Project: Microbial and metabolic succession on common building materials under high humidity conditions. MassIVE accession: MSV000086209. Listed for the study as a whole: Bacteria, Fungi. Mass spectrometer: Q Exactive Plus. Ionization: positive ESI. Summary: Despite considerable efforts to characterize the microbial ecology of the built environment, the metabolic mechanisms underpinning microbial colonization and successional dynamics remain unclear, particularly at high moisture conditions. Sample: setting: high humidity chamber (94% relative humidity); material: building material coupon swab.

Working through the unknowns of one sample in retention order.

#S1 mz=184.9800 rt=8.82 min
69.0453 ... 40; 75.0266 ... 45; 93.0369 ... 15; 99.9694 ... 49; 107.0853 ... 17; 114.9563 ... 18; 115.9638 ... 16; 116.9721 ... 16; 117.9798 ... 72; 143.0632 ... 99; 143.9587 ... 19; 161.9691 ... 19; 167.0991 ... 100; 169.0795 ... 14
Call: Unknown.

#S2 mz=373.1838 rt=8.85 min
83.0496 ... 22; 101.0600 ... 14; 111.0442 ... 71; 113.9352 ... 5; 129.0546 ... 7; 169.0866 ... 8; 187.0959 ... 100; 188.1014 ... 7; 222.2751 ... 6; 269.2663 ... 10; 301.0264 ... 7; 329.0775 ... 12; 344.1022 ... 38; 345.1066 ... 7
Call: The ion is C18H29O8+. This scan alone may not settle the call. (p = 0.92).
Peak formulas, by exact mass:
- m/z 83.0496 C5H7O+
- m/z 101.0600 C5H9O2+
- m/z 111.0442 C6H7O2+
- m/z 129.0546 C6H9O3+
- m/z 169.0866 C9H13O3+
- m/z 187.0959 C9H15O4+ (C9H14O4 lost)

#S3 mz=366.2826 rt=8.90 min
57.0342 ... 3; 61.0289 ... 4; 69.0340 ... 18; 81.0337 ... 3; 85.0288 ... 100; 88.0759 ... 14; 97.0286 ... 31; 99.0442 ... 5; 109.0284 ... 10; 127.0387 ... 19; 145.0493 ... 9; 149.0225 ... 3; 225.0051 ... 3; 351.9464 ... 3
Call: [M+NH4]+ of C18H36O6; probably Lauryl glucoside, CCCCCCCCCCCCOC1OC(CO)C(O)C(O)C1O or a near isomer. (p = 0.75).
Ranked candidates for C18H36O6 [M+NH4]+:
- 0.75 Lauryl glucoside, CCCCCCCCCCCCOC1OC(CO)C(O)C(O)C1O
- 0.25 none of these
Peak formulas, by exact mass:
- m/z 69.0340 C4H5O+
- m/z 85.0288 C4H5O2+
- m/z 97.0286 C5H5O2+
- m/z 99.0442 C5H7O2+
- m/z 109.0284 C6H5O2+
- m/z 127.0387 C6H7O3+
- m/z 145.0493 C6H9O4+

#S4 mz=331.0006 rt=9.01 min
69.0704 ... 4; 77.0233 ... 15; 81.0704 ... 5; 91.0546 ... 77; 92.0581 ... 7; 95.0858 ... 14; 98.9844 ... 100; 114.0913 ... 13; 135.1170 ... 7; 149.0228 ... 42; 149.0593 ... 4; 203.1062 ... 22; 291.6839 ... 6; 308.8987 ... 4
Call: By mass alone: 114.0913 C6H12NO+, 95.0858 C7H11+, 91.0546 C7H7+, 77.0233 C2H5O3+. Often a marker: 91.0546 (benzyl or tropylium); isomers are possible.

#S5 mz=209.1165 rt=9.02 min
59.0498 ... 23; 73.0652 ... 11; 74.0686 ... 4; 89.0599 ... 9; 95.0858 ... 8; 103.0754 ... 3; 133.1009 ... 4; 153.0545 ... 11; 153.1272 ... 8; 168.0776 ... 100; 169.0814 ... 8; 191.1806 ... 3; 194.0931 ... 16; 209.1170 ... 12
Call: [M+H]+ of C12H16O3; best candidate, uncertain: Elemicin, C=CCc1cc(OC)c(OC)c(OC)c1. (p = 0.51).
Ranked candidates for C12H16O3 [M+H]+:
- 0.51 Elemicin, C=CCc1cc(OC)c(OC)c(OC)c1
- 0.23 gamma-Asarone, C=CCc1cc(OC)c(OC)cc1OC
- 0.26 none of these
Peak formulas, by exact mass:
- m/z 59.0498 C3H7O+ (C9H10O2 lost)
- m/z 73.0652 C4H9O+ (C8H8O2 lost)
- m/z 95.0858 C7H11+ (C5H6O3 lost)
- m/z 153.0545 C8H9O3+ (C4H8 lost)
- m/z 153.1272 C10H17O+ (C2O2 lost)
- m/z 168.0776 C9H12O3+•
- m/z 194.0931 C11H14O3+•
- m/z 209.1170 C12H17O3+ (precursor)

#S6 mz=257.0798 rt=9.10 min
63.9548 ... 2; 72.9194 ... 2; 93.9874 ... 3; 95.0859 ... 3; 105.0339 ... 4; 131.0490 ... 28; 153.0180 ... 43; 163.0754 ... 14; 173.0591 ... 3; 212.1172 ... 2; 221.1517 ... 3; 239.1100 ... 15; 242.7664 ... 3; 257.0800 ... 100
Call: [M+H]+ of C15H12O4, probably Pinocembrin, O=C1CC(c2ccccc2)Oc2cc(O)cc(O)c21. Likely class: Flavonoids. (p = 0.78).
Ranked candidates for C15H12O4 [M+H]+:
- 0.78 Pinocembrin, O=C1CC(c2ccccc2)Oc2cc(O)cc(O)c21
- 0.06 Pinocembrin chalcone, O=C(C=Cc1ccccc1)c1c(O)cc(O)cc1O
- 0.16 none of these
Peak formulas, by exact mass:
- m/z 105.0339 C7H5O+ benzoyl
- m/z 131.0490 C9H7O+ (C6H6O3 lost)
- m/z 153.0180 C7H5O4+ (C8H8 lost)
- m/z 173.0591 C11H9O2+ (C4H4O2 lost)
- m/z 257.0800 C15H13O4+ (precursor)

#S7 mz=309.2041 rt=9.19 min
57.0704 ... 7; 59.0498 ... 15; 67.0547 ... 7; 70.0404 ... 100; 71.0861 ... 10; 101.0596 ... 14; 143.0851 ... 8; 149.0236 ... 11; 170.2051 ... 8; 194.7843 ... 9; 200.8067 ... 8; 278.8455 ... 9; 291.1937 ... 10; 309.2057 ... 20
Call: Tentative composition C18H29O4+. This scan alone may not settle the call. (p = 0.78).
Peak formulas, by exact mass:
- m/z 57.0704 C4H9+
- m/z 59.0498 C3H7O+
- m/z 67.0547 C5H7+
- m/z 71.0861 C5H11+
- m/z 101.0596 C5H9O2+
- m/z 143.0851 C11H11+ (C7H18O4 lost)
- m/z 149.0236 C8H5O3+ (C10H24O lost)
- m/z 291.1937 C18H27O3+ (H2O lost)
- m/z 309.2057 C18H29O4+ (precursor)

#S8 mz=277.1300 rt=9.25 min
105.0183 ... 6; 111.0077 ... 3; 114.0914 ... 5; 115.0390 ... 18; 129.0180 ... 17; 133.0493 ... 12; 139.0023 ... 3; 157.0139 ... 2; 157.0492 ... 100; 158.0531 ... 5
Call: By mass alone: 115.0390 C5H7O3+, 105.0183 C3H5O4+.

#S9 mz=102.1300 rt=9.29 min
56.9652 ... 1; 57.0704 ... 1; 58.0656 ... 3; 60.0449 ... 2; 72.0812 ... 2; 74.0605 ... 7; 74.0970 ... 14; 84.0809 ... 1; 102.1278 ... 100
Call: Ion C6H16N+, likely [M+H]+ of C6H15N; structure open. (p = 0.88).
Ranked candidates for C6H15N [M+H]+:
- 0.14 Triethylamine, CCN(CC)CC
- 0.09 hexylamine, CCCCCCN
- 0.06 methanidyl(pentan-2-yl)azanium, [CH2-][NH2+]C(C)CCC
- 0.71 none of these
Peak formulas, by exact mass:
- m/z 57.0704 C4H9+ (C2H7N lost)
- m/z 58.0656 C3H8N+ (C3H8 lost)
- m/z 72.0812 C4H10N+ (C2H6 lost)
- m/z 74.0970 C4H12N+ (C2H4 lost)
- m/z 102.1278 C6H16N+ (precursor)

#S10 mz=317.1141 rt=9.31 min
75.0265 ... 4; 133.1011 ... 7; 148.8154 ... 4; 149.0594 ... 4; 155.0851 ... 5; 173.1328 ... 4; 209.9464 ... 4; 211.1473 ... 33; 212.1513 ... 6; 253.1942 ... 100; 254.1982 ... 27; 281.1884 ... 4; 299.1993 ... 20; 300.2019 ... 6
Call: Tentative composition C19H18NaO3+. Another ion of the same compound would help confirm this. Much of the strong signal is not assigned to this ion.

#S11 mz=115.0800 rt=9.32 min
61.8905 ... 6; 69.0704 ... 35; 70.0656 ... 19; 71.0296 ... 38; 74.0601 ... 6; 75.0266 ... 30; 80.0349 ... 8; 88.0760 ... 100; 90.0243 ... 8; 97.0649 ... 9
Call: Unknown.

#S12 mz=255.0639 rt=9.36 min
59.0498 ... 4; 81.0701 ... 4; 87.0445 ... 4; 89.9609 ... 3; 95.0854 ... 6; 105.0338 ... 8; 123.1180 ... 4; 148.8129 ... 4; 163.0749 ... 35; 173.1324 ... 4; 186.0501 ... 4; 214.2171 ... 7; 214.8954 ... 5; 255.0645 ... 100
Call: Tentative composition C15H11O4+. This scan alone may not settle the call.

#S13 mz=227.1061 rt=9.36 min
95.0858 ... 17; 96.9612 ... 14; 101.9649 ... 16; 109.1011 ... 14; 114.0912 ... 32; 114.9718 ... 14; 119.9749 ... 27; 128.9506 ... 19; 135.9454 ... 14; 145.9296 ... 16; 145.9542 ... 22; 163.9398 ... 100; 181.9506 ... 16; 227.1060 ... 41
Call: The ion is C15H15O2+. This scan alone may not settle the call. Much of the strong signal is not assigned to this ion.

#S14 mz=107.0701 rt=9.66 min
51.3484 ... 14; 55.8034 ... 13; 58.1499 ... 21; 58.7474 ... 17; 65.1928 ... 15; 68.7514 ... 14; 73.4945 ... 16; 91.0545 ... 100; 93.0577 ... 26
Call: The ion is C4H11O3+. This scan alone may not settle the call. Much of the strong signal is not assigned to this ion.

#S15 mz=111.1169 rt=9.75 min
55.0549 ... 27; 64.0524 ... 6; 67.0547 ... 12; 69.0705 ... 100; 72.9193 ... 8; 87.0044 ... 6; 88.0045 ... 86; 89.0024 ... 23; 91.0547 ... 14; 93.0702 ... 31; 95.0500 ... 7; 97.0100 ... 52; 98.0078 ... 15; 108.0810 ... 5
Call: The ion is C8H15+. Possibly formed in the source.

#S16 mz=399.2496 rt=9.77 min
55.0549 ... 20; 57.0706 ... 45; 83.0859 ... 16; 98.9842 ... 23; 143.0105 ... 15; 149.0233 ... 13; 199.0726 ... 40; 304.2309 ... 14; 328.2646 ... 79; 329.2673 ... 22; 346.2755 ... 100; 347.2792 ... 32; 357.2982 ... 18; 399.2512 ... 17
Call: The ion is C18H40O7P+. Much of the strong signal is not assigned to this ion.

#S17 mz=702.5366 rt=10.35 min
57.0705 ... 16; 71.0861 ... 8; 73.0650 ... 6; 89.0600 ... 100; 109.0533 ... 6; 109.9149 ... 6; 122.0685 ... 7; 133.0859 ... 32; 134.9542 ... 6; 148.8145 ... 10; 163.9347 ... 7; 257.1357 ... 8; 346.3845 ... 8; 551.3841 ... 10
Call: Ion C35H76NO12+, likely [M+NH4]+ of C35H72O12; structure open. Likely class: Organooxygen compounds. This scan alone may not settle the call. (p = 0.85).
Ranked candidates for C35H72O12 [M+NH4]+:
- 0.26 CCCCCCCCCCCCCOCCOCCOCCOCCOCCOCCOCCOCCOCCOCCOCCO
- 0.07 CC(C)CCCCCCCCCCOCCOCCOCCOCCOCCOCCOCCOCCOCCOCCOCCO
- 0.67 none of these
Peak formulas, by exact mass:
- m/z 57.0705 C4H9+
- m/z 71.0861 C5H11+
- m/z 73.0650 C4H9O+
- m/z 89.0600 C4H9O2+
- m/z 133.0859 C6H13O3+

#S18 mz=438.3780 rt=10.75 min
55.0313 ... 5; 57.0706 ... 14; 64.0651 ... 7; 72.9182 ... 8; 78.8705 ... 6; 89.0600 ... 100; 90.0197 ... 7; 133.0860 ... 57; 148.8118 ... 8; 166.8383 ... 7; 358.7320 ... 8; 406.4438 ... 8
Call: Ion C23H52NO6+, likely [M+NH4]+ of C23H48O6; structure open. This scan alone may not settle the call. (p = 0.92).
Ranked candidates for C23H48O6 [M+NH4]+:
- 0.30 2-[2-[2-[2-(2-tridecoxyethoxy)ethoxy]ethoxy]ethoxy]ethanol, CCCCCCCCCCCCCOCCOCCOCCOCCOCCO
- 0.70 none of these
Peak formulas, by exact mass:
- m/z 57.0706 C4H9+

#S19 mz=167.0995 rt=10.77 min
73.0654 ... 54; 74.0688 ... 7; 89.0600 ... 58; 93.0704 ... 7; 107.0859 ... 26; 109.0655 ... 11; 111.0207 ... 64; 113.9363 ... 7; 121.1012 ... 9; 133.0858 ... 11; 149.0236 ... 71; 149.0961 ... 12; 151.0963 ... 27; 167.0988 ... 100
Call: Not annotated.

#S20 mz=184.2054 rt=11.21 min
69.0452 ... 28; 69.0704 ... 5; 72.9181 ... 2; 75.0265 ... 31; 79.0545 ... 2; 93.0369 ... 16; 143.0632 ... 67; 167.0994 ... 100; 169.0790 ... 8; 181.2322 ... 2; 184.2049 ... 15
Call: Tentative composition C12H26N+. Much of the strong signal is not assigned to this ion.

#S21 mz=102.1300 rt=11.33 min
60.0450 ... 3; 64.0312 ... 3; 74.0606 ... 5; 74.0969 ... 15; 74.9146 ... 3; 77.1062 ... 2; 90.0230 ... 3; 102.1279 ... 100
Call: By mass alone: 74.0969 C4H12N+.

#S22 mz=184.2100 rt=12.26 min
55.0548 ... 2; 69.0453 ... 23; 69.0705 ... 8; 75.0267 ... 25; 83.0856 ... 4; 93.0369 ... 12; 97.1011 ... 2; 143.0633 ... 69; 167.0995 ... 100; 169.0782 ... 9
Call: No annotation.

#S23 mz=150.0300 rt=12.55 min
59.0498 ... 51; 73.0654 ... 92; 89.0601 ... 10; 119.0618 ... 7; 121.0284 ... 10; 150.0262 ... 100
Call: No confident match or formula.

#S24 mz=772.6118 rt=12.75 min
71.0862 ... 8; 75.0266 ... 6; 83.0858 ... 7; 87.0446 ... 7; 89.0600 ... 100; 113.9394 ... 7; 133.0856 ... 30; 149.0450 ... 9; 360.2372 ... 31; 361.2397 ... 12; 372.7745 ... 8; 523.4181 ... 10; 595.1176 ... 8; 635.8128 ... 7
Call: Tentative composition C40H86NO12+. (p = 0.69).
Peak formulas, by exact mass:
- m/z 71.0862 C5H11+
- m/z 83.0858 C6H11+
- m/z 87.0446 C4H7O2+
- m/z 89.0600 C4H9O2+
- m/z 133.0856 C6H13O3+
- m/z 149.0450 C5H9O5+
- m/z 360.2372 C18H34NO6+
- m/z 523.4181 C28H59O8+

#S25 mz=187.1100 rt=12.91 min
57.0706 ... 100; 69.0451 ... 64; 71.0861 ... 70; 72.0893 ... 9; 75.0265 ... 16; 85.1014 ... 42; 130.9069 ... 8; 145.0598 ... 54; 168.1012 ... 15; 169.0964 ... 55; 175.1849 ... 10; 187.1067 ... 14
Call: Ion C8H15N2O3+, likely [M+H]+ of C8H14N2O3; structure open. (p = 0.86).
Peak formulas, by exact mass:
- m/z 57.0706 C4H9+ (C4H6N2O3 lost)
- m/z 69.0451 C3H5N2+ (C5H10O3 lost)
- m/z 71.0861 C5H11+ (C3H4N2O3 lost)
- m/z 85.1014 C6H13+ (C2H2N2O3 lost)
- m/z 145.0598 C5H9N2O3+ (C3H6 lost)
- m/z 169.0964 C8H13N2O2+ (H2O lost)
- m/z 187.1067 C8H15N2O3+ (precursor)

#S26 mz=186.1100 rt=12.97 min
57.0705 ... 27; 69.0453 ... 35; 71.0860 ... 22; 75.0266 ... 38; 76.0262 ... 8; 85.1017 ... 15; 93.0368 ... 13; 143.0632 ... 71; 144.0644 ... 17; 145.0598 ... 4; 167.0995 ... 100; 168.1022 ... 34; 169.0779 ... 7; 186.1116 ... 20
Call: Ion C9H16NO3+, likely [M+H]+ of C9H15NO3; structure open.

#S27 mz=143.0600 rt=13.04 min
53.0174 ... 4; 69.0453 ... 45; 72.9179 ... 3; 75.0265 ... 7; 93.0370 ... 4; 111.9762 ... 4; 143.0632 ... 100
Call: By mass alone: 69.0453 C3H5N2+. Tentative formulas, best first: C9H7N2+ (score 0.64, explains 39%). If right, neutral C9H6N2, [M+H]+.

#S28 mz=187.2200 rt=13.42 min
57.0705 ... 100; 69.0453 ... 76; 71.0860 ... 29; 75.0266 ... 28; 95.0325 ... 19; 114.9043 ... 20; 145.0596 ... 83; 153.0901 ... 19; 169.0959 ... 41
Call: Unknown.

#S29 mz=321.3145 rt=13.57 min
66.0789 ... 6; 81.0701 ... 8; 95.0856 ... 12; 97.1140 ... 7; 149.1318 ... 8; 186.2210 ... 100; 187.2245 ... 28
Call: Tentative composition C22H41O+. This scan alone may not settle the call. Much of the strong signal is not assigned to this ion.
